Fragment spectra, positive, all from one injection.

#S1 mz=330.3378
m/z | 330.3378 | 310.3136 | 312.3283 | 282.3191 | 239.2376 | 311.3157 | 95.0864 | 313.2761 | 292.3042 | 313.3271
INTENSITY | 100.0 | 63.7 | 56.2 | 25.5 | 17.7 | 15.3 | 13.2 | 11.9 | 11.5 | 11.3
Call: Composition C20H44NO2+; not identified further. Observed at 8.2 min.

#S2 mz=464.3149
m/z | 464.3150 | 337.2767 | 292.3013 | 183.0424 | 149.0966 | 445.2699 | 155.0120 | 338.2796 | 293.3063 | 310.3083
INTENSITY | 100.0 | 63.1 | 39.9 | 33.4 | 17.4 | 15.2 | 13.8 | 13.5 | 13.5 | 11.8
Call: A weak lead: LPE O-18:2, C23H46NO6P, [M+H]+. A better scan would help confirm this. Estimated probability 0.53. Observed at 8.2 min.
Peak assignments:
- 149.0966: C10H13O+
- 155.0120: C3H8O5P+
- 183.0424: C5H12O5P+
- 292.3013: C20H38N+
- 337.2767: C21H37O3+
- 464.3150: precursor

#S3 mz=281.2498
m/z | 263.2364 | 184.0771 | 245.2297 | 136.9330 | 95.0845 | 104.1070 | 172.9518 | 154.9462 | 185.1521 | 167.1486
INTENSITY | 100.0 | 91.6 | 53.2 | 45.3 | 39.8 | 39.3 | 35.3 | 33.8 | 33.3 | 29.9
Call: Losses from the precursor: 2 H2O to 245.2297. Formula: undetermined. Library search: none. Observed at 7.9 min.

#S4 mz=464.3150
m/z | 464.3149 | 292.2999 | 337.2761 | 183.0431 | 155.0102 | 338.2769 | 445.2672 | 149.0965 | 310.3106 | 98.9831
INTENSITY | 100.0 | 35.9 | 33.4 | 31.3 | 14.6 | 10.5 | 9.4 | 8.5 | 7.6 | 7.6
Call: A weak lead: CAR 18:1, C25H47NO4, [M+K]+. Another ion of the same compound would help confirm this. Estimated probability 0.54. Observed at 8.2 min.
Peak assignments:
- 149.0965: C10H13O+
- 155.0102: C5H8KO3+
- 183.0431: C7H12KO3+
- 292.2999: C20H38N+
- 310.3106: C20H40NO+
- 337.2761: C21H37O3+
- 464.3149: precursor

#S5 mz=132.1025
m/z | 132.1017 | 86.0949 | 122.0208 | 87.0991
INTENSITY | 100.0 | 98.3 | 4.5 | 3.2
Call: Composition C6H14NO2+; not identified further. Observed at 8.0 min.

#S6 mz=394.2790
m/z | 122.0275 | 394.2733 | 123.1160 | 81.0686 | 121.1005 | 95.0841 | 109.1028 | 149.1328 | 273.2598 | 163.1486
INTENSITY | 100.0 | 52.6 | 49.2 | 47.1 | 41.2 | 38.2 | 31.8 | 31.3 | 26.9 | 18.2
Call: By mass alone: 163.1486 C12H19+, 149.1328 C11H17+, 109.1028 C8H13+. Formula: undetermined. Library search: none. Observed at 7.7 min.

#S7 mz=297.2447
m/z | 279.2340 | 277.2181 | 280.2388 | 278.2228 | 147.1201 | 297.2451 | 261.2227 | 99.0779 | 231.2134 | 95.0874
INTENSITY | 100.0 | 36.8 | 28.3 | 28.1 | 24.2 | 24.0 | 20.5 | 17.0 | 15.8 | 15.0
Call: Composition C18H33O3+; not identified further. Observed at 8.1 min.

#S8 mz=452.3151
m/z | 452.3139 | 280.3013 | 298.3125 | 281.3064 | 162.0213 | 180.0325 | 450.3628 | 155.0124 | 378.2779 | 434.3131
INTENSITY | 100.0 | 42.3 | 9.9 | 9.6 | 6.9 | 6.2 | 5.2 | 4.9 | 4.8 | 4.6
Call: Ion C22H47NO6P+, likely [M+H]+ of C22H46NO6P; structure open. Estimated probability 0.89. Observed at 8.2 min.
Peak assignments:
- 280.3013: C19H38N+
- 298.3125: C19H40NO+
- 378.2779: C19H41NO4P+ (loss of C3H6O2)
- 452.3139: precursor

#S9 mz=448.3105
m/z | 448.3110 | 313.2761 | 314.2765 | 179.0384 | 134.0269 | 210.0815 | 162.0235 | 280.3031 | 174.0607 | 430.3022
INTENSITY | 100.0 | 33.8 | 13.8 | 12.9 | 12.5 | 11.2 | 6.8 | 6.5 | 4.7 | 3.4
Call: Ion C23H46NO5S+, likely [M+H]+ of C23H45NO5S; structure open. Likely class: Carboxylic acids and derivatives. Estimated probability 0.87. Observed at 8.1 min.
Peak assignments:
- 134.0269: C4H8NO2S+
- 162.0235: C5H8NO3S+
- 179.0384: C6H11O4S+
- 210.0815: C7H16NO4S+
- 313.2761: C19H37O3+
- 430.3022: C23H44NO4S+ (loss of H2O)
- 448.3110: precursor

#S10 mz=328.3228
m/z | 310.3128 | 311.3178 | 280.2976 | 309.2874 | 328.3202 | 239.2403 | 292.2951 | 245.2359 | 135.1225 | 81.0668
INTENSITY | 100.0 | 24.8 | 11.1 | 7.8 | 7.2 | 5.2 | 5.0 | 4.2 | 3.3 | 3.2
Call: Ion C20H42NO2+, likely [M+H]+ of C20H41NO2; structure open. Estimated probability 0.85. Observed at 8.0 min.
Peak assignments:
- 310.3128: C20H40NO+ (loss of H2O)
- 328.3202: precursor

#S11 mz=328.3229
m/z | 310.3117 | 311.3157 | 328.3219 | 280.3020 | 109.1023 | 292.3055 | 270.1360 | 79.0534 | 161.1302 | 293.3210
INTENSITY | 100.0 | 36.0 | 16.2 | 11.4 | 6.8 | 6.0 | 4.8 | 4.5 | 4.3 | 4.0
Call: Ion C20H42NO2+, likely [M+H]+ of C20H41NO2; structure open. Estimated probability 0.81. Observed at 8.0 min.
Peak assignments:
- 79.0534: C6H7+
- 109.1023: C8H13+
- 280.3020: C19H38N+ (loss of CH4O2)
- 310.3117: C20H40NO+ (loss of H2O)
- 328.3219: precursor

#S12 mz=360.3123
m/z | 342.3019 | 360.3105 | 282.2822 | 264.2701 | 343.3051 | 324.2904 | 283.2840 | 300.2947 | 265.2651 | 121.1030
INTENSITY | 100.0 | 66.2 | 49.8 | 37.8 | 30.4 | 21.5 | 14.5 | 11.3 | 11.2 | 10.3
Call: Composition C20H42NO4+; not identified further. A better scan would help confirm this. Estimated probability 0.95. Observed at 7.7 min.
Peak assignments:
- 264.2701: C18H34N+ (loss of C2H8O4)
- 282.2822: C18H36NO+ (loss of C2H6O3)
- 324.2904: C20H38NO2+ (loss of 2 H2O)
- 342.3019: C20H40NO3+ (loss of H2O)
- 360.3105: precursor

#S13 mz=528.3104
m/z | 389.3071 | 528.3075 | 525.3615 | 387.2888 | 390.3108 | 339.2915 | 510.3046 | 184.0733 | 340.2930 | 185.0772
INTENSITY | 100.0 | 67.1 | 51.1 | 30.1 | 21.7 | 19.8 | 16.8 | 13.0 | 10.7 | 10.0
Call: Best ion formula, uncertain: C27H47NO7P+. A better scan would help confirm this. Estimated probability 0.81. Observed at 7.7 min.
Peak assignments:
- 184.0733: C5H15NO4P+
- 339.2915: C21H39O3+
- 387.2888: C25H39O3+
- 389.3071: C25H41O3+
- 528.3075: precursor

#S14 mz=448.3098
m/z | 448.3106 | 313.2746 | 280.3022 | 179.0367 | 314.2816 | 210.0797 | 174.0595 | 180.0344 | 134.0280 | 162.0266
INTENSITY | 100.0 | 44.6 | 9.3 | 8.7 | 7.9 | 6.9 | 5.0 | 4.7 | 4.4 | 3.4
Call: Ion C23H46NO5S+, likely [M+H]+ of C23H45NO5S; structure open. Likely class: Carboxylic acids and derivatives. A better scan would help confirm this. Estimated probability 0.85. Observed at 8.1 min.
Peak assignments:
- 134.0280: C4H8NO2S+
- 174.0595: C7H12NO2S+
- 179.0367: C6H11O4S+
- 180.0344: C5H10NO4S+
- 210.0797: C7H16NO4S+
- 280.3022: C19H38N+
- 313.2746: C19H37O3+
- 448.3106: precursor

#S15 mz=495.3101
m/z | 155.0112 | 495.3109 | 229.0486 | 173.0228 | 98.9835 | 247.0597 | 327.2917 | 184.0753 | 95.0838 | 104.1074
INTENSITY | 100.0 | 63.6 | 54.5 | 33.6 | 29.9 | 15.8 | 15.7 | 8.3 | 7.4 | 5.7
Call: Ion C24H48O8P+, likely [M+H]+ of C24H47O8P; structure open. Likely class: Glycerophospholipids. Estimated probability 0.94. Observed at 8.1 min.
Peak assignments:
- 98.9835: H4O4P+
- 155.0112: C3H8O5P+
- 327.2917: C20H39O3+
- 495.3109: precursor

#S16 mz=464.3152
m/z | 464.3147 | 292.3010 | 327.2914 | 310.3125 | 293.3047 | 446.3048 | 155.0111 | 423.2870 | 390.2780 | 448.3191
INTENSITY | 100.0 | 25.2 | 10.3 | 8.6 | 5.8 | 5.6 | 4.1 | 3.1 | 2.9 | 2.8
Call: A weak lead: LPE O-18:2, C23H46NO6P, [M+H]+. Estimated probability 0.56. Observed at 7.9 min.
Peak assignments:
- 155.0111: C3H8O5P+
- 292.3010: C20H38N+
- 310.3125: C20H40NO+
- 327.2914: C20H39O3+
- 390.2780: C20H41NO4P+ (loss of C3H6O2)
- 423.2870: C21H44O6P+ (loss of C2H3N)
- 446.3048: C23H45NO5P+ (loss of H2O)
- 464.3147: precursor

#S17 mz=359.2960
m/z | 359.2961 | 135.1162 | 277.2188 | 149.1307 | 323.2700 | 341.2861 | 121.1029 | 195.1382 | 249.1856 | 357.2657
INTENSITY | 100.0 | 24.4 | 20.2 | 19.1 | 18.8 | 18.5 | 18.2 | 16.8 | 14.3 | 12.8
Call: Composition C24H39O2+; not identified further. Observed at 8.1 min.

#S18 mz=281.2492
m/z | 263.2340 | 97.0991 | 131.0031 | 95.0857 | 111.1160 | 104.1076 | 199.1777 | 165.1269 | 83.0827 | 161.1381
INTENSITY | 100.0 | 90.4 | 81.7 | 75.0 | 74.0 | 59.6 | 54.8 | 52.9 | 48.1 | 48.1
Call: Composition C18H33O2+; not identified further. Much of the strong signal is not assigned to this ion. Observed at 7.9 min.

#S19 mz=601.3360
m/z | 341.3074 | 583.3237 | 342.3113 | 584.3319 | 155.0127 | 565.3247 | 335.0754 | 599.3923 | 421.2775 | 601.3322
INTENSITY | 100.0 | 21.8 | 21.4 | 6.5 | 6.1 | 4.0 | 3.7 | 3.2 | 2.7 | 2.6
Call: Likely the lipid LPI 18:0 (C27H53O12P, [M+H]+). Estimated probability 0.78. Observed at 8.1 min.
Peak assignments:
- 341.3074: C21H41O3+
- 583.3237: C27H52O11P+ (loss of H2O)
- 601.3322: precursor

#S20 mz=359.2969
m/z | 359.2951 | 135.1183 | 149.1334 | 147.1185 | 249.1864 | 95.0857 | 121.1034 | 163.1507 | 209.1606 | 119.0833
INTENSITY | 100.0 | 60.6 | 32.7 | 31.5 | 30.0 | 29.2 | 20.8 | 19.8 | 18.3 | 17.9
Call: Likely Lithocholic acid, CC(CCC(=O)O)C1CCC2C3CCC4CC(O)CCC4(C)C3CCC12C or a close isomer (C24H40O3, [M+H-H2O]+). Likely class: Steroids and steroid derivatives. Estimated probability 0.81. Observed at 8.1 min.
Peak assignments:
- 95.0857: C7H11+
- 135.1183: C10H15+
- 147.1185: C11H15+
- 149.1334: C11H17+
- 249.1864: C16H25O2+
- 359.2951: precursor
Possible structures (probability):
- 0.27 Lithocholic acid, CC(CCC(=O)O)C1CCC2C3CCC4CC(O)CCC4(C)C3CCC12C as [M+H-H2O]+
- 0.09 5beta-Chol-2-en-24-oic Acid, CC(CCC(=O)O)C1CCC2C3CCC4CC=CCC4(C)C3CCC12C as [M+H]+
- 0.06 CC(CCC1CCC2C3C(O)CC4CCCCC4(C)C3CCC12C)C(=O)O as [M+H-H2O]+
- 0.05 CC(CCC1CCC2C3CCC4CC(O)CCC4(C)C3CCC12C)C(=O)O as [M+H-H2O]+
- 0.03 12beta-Hydroxy-5beta-cholan-24-oic Acid, CC(CCC(=O)O)C1CCC2C3CCC4CCCCC4(C)C3CC(O)C12C as [M+H-H2O]+
- 0.50 not listed

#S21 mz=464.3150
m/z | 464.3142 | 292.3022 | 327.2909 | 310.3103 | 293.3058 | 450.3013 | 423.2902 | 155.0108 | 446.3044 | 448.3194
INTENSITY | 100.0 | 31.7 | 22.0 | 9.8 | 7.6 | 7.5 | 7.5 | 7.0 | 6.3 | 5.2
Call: A weak lead: LPE O-18:2, C23H46NO6P, [M+H]+. Estimated probability 0.55. Observed at 7.9 min.
Peak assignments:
- 155.0108: C3H8O5P+
- 292.3022: C20H38N+
- 310.3103: C20H40NO+
- 327.2909: C20H39O3+
- 423.2902: C21H44O6P+ (loss of C2H3N)
- 446.3044: C23H45NO5P+ (loss of H2O)
- 450.3013: C22H45NO6P+ (loss of CH2)
- 464.3142: precursor

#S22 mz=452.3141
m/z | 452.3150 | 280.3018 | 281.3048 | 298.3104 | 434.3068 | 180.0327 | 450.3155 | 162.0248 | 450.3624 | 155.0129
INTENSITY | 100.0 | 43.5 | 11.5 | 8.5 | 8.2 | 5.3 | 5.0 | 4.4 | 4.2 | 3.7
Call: Best ion formula, uncertain: C22H47NO6P+. A better scan would help confirm this. Estimated probability 0.79. Observed at 8.1 min.
Peak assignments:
- 280.3018: C19H38N+
- 298.3104: C19H40NO+
- 434.3068: C22H45NO5P+ (loss of H2O)
- 452.3150: precursor

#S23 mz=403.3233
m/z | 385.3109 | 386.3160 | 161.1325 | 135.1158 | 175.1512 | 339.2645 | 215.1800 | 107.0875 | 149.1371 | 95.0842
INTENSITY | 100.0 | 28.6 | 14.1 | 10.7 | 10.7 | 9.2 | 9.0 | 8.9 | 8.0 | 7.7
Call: Composition C26H43O3+; not identified further. A better scan would help confirm this. Estimated probability 0.95. Observed at 7.7 min.
Peak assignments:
- 161.1325: C12H17+
- 215.1800: C16H23+
- 385.3109: C26H41O2+ (loss of H2O)
Possible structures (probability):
- 0.17 CCOC(=O)CCC(C)C1CCC2C3CCC4CC(O)CCC4(C)C3CC(O)C12C as [M+H-H2O]+
- 0.04 CCOC(=O)CCC(C)C1CCC2C3CCC4=CC(O)CCC4(C)C3CCC12C as [M+H]+
- 0.79 not listed

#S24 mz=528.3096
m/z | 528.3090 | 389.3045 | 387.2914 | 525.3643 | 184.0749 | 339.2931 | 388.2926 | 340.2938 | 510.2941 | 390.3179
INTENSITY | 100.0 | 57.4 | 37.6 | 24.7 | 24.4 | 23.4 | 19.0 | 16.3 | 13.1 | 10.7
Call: Best ion formula, uncertain: C27H47NO7P+. Likely class: Glycerophospholipids. Estimated probability 0.58. Observed at 7.7 min.
Peak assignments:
- 387.2914: C25H39O3+
- 389.3045: C25H41O3+
- 528.3090: precursor

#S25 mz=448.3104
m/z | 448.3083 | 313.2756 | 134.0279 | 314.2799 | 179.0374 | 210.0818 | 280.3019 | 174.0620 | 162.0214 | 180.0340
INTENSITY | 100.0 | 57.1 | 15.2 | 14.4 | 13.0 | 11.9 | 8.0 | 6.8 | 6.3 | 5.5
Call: Ion C23H46NO5S+, likely [M+H]+ of C23H45NO5S; structure open. Likely class: Carboxylic acids and derivatives. Estimated probability 0.88. Observed at 8.1 min.
Peak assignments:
- 134.0279: C4H8NO2S+
- 162.0214: C5H8NO3S+
- 179.0374: C6H11O4S+
- 180.0340: C5H10NO4S+
- 210.0818: C7H16NO4S+
- 280.3019: C19H38N+
- 313.2756: C19H37O3+
- 448.3083: precursor

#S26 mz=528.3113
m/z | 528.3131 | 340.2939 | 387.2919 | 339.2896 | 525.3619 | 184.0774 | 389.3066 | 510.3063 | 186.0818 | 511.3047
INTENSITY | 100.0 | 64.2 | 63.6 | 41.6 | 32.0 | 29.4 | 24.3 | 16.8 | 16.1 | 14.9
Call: Best ion formula, uncertain: C27H47NO7P+. Likely class: Glycerophospholipids. Estimated probability 0.70. Observed at 7.7 min.
Peak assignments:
- 184.0774: C12H10NO+
- 339.2896: C21H39O3+
- 387.2919: C25H39O3+
- 389.3066: C25H41O3+
- 511.3047: C27H46NO6P+•
- 528.3131: precursor

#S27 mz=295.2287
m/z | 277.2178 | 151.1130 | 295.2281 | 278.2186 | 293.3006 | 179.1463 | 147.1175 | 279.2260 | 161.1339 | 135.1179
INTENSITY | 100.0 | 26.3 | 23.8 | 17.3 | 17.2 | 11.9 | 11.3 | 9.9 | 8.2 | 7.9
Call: Ion C18H31O3+, likely [M+H]+ of C18H30O3; structure open. Estimated probability 0.90. Observed at 7.9 min.
Peak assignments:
- 135.1179: C10H15+
- 147.1175: C11H15+
- 151.1130: C10H15O+
- 161.1339: C12H17+
- 277.2178: C18H29O2+ (loss of H2O)
- 295.2281: precursor

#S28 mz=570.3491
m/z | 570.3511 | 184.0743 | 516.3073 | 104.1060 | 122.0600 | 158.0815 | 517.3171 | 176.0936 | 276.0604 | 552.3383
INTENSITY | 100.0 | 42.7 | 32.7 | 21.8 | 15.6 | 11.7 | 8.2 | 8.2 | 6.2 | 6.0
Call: Losses from the precursor: H2O to 552.3383. Formula: undetermined. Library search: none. Observed at 7.7 min.

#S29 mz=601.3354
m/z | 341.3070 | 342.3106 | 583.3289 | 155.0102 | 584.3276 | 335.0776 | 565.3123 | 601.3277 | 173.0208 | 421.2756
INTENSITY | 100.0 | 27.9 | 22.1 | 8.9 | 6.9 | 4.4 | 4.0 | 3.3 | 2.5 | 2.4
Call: Likely the lipid LPI 18:0 (C27H53O12P, [M+H]+). Estimated probability 0.79. Observed at 8.1 min.
Peak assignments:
- 155.0102: C3H8O5P+
- 335.0776: C9H20O11P+
- 341.3070: C21H41O3+
- 583.3289: C27H52O11P+ (loss of H2O)

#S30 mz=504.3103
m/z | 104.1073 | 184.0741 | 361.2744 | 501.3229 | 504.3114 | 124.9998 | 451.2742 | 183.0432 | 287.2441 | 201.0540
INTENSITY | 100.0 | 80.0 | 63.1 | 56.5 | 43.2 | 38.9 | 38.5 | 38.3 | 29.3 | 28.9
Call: Best ion formula, uncertain: C23H48NNaO7P+. A better scan would help confirm this. Estimated probability 0.58. Observed at 8.2 min.
Peak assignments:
- 104.1073: C5H14NO+
- 504.3114: precursor

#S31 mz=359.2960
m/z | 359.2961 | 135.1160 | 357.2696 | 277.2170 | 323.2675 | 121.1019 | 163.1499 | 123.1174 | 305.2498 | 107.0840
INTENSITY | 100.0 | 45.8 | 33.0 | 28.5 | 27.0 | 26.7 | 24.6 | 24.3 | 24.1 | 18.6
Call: Composition C24H39O2+; not identified further. Observed at 8.1 min.

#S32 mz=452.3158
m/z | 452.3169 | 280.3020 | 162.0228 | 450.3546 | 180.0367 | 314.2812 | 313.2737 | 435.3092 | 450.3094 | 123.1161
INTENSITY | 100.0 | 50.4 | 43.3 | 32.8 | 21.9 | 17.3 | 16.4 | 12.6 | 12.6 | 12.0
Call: Best ion formula, uncertain: C22H47NO6P+. Observed at 8.1 min.

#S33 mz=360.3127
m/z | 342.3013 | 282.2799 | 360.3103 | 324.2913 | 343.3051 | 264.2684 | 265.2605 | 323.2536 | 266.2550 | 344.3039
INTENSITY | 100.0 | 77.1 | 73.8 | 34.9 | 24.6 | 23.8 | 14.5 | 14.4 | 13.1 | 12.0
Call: Ion C20H42NO4+, likely [M+H]+ of C20H41NO4; structure open. Estimated probability 0.72. Observed at 7.7 min.
Peak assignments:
- 264.2684: C18H34N+ (loss of C2H8O4)
- 282.2799: C18H36NO+ (loss of C2H6O3)
- 324.2913: C20H38NO2+ (loss of 2 H2O)
- 342.3013: C20H40NO3+ (loss of H2O)
- 360.3103: precursor

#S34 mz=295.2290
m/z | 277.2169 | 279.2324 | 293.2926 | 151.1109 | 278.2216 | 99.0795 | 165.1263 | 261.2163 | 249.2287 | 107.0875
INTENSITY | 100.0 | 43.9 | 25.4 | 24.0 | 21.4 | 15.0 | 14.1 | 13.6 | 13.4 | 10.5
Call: Ion C18H31O3+, likely [M+H]+ of C18H30O3; structure open. Observed at 8.1 min.

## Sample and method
Species: Mus musculus
Mass spectrometer: maXis
Study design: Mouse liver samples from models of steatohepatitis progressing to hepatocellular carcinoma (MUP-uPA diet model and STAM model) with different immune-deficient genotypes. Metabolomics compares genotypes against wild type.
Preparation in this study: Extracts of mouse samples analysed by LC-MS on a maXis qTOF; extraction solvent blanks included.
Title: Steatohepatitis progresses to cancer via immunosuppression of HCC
